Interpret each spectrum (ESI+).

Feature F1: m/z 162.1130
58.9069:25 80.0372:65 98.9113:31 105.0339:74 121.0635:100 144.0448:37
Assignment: Best ion formula, uncertain: C7H16NO3+. A better scan would help confirm this. It comes off at 10.3 min.

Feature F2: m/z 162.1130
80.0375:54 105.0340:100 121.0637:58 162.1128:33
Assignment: Best ion formula, uncertain: C7H16NO3+. A better scan would help confirm this. It comes off at 10.3 min.

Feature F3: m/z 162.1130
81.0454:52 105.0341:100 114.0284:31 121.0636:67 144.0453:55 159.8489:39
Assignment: Best ion formula, uncertain: C7H16NO3+. A better scan would help confirm this. It comes off at 10.3 min.

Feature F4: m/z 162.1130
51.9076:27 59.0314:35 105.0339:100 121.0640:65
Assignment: Best ion formula, uncertain: C7H16NO3+. It comes off at 10.4 min.

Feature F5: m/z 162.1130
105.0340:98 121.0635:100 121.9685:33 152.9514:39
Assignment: Composition C7H16NO3+; not identified further. It comes off at 10.4 min.

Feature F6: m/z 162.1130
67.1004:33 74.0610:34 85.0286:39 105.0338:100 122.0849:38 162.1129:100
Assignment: Best ion formula, uncertain: C7H16NO3+. It comes off at 12.0 min.

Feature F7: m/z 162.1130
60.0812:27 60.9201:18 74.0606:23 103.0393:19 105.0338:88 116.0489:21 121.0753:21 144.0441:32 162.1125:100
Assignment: Best ion formula, uncertain: C7H16NO3+. It comes off at 12.0 min.

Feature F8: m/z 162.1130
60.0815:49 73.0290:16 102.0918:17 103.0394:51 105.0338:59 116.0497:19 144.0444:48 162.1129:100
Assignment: Best ion formula, uncertain: C7H16NO3+. It comes off at 12.0 min.
Annotated peaks: m/z 60.0815 C3H10N+ (C4H6O3 lost); m/z 73.0290 C3H5O2+ (C4H11NO lost); m/z 102.0918 C5H12NO+ (C2H4O2 lost); m/z 103.0394 C4H7O3+ (C3H9N lost); m/z 162.1129 C7H16NO3+ precursor

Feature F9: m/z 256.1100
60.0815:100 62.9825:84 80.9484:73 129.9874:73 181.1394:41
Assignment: Best ion formula, uncertain: C13H19ClNO2+. A better scan would help confirm this. It comes off at 12.0 min.

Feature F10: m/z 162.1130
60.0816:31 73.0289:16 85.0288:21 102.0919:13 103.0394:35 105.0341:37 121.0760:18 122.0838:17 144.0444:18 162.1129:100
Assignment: Best ion formula, uncertain: C7H16NO3+. It comes off at 12.0 min.

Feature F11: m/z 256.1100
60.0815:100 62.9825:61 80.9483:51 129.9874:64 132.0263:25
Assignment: Best ion formula, uncertain: C13H19ClNO2+. A better scan would help confirm this. It comes off at 12.0 min.

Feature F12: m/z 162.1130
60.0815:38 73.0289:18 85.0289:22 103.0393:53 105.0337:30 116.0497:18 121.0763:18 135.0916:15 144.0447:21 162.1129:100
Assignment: Best ion formula, uncertain: C7H16NO3+. Likely class: Organonitrogen compounds. It comes off at 12.1 min.
Annotated peaks: m/z 60.0815 C3H10N+ (C4H6O3 lost); m/z 73.0289 C3H5O2+ (C4H11NO lost); m/z 85.0289 C4H5O2+ (C3H11NO lost); m/z 103.0393 C4H7O3+ (C3H9N lost); m/z 162.1129 C7H16NO3+ precursor

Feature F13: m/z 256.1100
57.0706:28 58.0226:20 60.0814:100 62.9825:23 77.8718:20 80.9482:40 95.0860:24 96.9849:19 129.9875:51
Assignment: Ion C13H19ClNO2+, likely [M+H]+ of C13H18ClNO2; structure open. A better scan would help confirm this. It comes off at 12.1 min.
Ranked candidates for C13H18ClNO2 [M+H]+: CCCCCCCOC(=O)c1ccc(Cl)cn1 (in silico) (0.13); not listed (0.87)
Annotated peaks: m/z 57.0706 C4H9+ (C9H10ClNO2 lost); m/z 60.0814 C3H10N+ (C10H9ClO2 lost); m/z 95.0860 C7H11+ (C6H8ClNO2 lost); m/z 96.9849 C5H2Cl+ (C8H17NO2 lost)

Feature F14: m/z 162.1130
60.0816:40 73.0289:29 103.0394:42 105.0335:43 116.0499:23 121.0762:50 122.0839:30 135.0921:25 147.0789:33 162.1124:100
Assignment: Best ion formula, uncertain: C7H16NO3+. It comes off at 12.1 min.

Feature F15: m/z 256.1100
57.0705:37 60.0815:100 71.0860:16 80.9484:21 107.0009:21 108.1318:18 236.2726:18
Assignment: Ion C13H19ClNO2+, likely [M+H]+ of C13H18ClNO2; structure open. A better scan would help confirm this. It comes off at 12.1 min.
Ranked candidates for C13H18ClNO2 [M+H]+: CCCCCCCOC(=O)c1ccc(Cl)cn1 (in silico) (0.13); not listed (0.87)
Annotated peaks: m/z 57.0705 C4H9+ (C9H10ClNO2 lost); m/z 60.0815 C3H10N+ (C10H9ClO2 lost); m/z 71.0860 C5H11+ (C8H8ClNO2 lost)

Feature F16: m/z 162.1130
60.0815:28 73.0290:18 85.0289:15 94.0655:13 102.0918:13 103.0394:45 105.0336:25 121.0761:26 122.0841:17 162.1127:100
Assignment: Best ion formula, uncertain: C7H16NO3+. It comes off at 12.1 min.
Annotated peaks: m/z 60.0815 C3H10N+ (C4H6O3 lost); m/z 73.0290 C3H5O2+ (C4H11NO lost); m/z 85.0289 C4H5O2+ (C3H11NO lost); m/z 94.0655 C6H8N+ (CH8O3 lost); m/z 102.0918 C5H12NO+ (C2H4O2 lost); m/z 103.0394 C4H7O3+ (C3H9N lost); m/z 162.1127 C7H16NO3+ precursor

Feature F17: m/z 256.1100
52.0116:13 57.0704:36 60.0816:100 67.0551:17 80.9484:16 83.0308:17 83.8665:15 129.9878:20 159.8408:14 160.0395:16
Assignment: Ion C13H19ClNO2+, likely [M+H]+ of C13H18ClNO2; structure open. A better scan would help confirm this. It comes off at 12.1 min.
Ranked candidates for C13H18ClNO2 [M+H]+: CCCCCCCOC(=O)c1ccc(Cl)cn1 (in silico) (0.13); not listed (0.87)
Annotated peaks: m/z 57.0704 C4H9+ (C9H10ClNO2 lost); m/z 60.0816 C3H10N+ (C10H9ClO2 lost); m/z 67.0551 C5H7+ (C8H12ClNO2 lost)

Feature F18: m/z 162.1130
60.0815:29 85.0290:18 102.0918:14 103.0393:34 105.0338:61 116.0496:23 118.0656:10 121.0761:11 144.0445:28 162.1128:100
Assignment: Best ion formula, uncertain: C7H16NO3+. It comes off at 12.1 min.

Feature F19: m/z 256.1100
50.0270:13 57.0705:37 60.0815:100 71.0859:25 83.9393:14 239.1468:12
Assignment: Ion C13H19ClNO2+, likely [M+H]+ of C13H18ClNO2; structure open. A better scan would help confirm this. It comes off at 12.1 min.
Ranked candidates for C13H18ClNO2 [M+H]+: CCCCCCCOC(=O)c1ccc(Cl)cn1 (in silico) (0.13); not listed (0.87)
Annotated peaks: m/z 57.0705 C4H9+ (C9H10ClNO2 lost); m/z 60.0815 C3H10N+ (C10H9ClO2 lost); m/z 71.0859 C5H11+ (C8H8ClNO2 lost)

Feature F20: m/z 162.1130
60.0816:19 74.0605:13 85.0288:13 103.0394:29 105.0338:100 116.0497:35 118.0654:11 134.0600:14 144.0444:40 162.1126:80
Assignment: Composition C7H16NO3+; not identified further. It comes off at 12.1 min.

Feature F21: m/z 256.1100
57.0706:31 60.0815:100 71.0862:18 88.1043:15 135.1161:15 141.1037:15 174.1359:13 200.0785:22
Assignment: Ion C13H19ClNO2+, likely [M+H]+ of C13H18ClNO2; structure open. A better scan would help confirm this. It comes off at 12.1 min.
Ranked candidates for C13H18ClNO2 [M+H]+: CCCCCCCOC(=O)c1ccc(Cl)cn1 (in silico) (0.13); not listed (0.87)
Annotated peaks: m/z 57.0706 C4H9+ (C9H10ClNO2 lost); m/z 60.0815 C3H10N+ (C10H9ClO2 lost); m/z 71.0862 C5H11+ (C8H8ClNO2 lost); m/z 135.1161 C10H15+ (C3H4ClNO2 lost)

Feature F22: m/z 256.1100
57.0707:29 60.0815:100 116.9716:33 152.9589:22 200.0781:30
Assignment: Ion C13H19ClNO2+, likely [M+H]+ of C13H18ClNO2; structure open. It comes off at 12.1 min.
Ranked candidates for C13H18ClNO2 [M+H]+: CCCCCCCOC(=O)c1ccc(Cl)cn1 (in silico) (0.18); not listed (0.82)
Annotated peaks: m/z 57.0707 C4H9+ (C9H10ClNO2 lost); m/z 60.0815 C3H10N+ (C10H9ClO2 lost)

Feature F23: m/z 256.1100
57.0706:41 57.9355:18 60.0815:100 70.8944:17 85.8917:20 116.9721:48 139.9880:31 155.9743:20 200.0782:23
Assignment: Ion C13H19ClNO2+, likely [M+H]+ of C13H18ClNO2; structure open. It comes off at 12.1 min.

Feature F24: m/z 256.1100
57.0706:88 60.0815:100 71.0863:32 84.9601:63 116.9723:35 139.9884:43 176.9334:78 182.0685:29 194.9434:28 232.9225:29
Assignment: Best ion formula, uncertain: C13H19ClNO2+. A better scan would help confirm this. It comes off at 12.1 min.

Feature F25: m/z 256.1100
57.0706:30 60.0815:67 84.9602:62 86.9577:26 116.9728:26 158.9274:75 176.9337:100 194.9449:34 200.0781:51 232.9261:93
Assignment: Best ion formula, uncertain: C13H19ClNO2+. A better scan would help confirm this. It comes off at 12.1 min.

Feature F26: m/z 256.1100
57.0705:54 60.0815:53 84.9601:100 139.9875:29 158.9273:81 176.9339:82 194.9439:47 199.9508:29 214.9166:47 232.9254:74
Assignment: Reads as inorganic or metal-containing ion. It comes off at 12.2 min.

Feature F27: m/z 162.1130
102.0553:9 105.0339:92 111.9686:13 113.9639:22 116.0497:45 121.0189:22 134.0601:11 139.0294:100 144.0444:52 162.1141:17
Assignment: Best ion formula, uncertain: C7H16NO3+. It comes off at 12.2 min.

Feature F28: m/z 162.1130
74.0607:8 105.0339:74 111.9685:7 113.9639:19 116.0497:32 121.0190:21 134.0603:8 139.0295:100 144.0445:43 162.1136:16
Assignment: Best ion formula, uncertain: C7H16NO3+. It comes off at 12.2 min.

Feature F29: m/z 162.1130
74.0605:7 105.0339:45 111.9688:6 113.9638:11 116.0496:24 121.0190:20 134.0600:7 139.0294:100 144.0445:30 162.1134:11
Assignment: Composition C7H16NO3+; not identified further. A better scan would help confirm this. It comes off at 12.2 min.

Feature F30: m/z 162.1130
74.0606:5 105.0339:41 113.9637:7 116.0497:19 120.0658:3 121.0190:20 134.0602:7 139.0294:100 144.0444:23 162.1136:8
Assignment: Composition C7H16NO3+; not identified further. A better scan would help confirm this. It comes off at 12.3 min.

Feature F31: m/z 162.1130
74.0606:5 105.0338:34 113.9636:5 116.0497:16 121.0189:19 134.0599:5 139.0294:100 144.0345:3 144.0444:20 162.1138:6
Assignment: Composition C7H16NO3+; not identified further. A better scan would help confirm this. It comes off at 12.3 min.

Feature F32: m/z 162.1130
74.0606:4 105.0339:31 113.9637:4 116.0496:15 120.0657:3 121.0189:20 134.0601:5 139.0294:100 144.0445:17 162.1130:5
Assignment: Composition C7H16NO3+; not identified further. A better scan would help confirm this. It comes off at 12.3 min.

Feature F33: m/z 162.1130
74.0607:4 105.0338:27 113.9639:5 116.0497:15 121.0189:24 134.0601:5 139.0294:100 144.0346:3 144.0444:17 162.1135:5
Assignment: Composition C7H16NO3+; not identified further. A better scan would help confirm this. It comes off at 12.3 min.

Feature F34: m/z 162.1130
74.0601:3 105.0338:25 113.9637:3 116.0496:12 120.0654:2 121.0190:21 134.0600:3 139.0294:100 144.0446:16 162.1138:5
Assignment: Best ion formula, uncertain: C7H16NO3+. Another ion of the same compound would help confirm this. It comes off at 12.3 min.

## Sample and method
Source given for the study: chemicals
Instrument: Q Exactive Plus
Treatment: carnitine spot, 10 uM
Setting: one swab
Method: positive mode, Q Exactive Plus
Extract: 50% ethanol
Material: skin swab extract
Title: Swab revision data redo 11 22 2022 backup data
